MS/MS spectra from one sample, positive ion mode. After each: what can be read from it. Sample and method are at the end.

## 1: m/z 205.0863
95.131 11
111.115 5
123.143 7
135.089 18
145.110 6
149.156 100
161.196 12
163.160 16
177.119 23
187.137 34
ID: Ion formula probably C12H13O3+. This scan alone may not settle the call. Much of the strong signal is not assigned to this ion. RT = 4.5 min

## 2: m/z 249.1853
118.078 26
133.101 3
160.125 9
161.096 100 C11H13O+
176.120 14
193.123 2
249.184 16 C16H25O2+ (precursor)
ID: Likely formula C16H24O2 ([M+H]+, ion C16H25O2+). (p = 0.76). RT = 5.9 min

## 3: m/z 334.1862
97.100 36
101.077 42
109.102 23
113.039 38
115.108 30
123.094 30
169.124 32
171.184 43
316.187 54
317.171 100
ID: By mass alone: 169.124 C10H17O2+, 113.039 C9H5+, 109.102 C8H13+, 97.100 C7H13+. No confident formula. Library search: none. RT = 6.3 min

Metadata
Mass spectrometer: LTQ Velos ETD
Run type: blank
Method: LC-MS/MS lipidomics, positive mode
Study: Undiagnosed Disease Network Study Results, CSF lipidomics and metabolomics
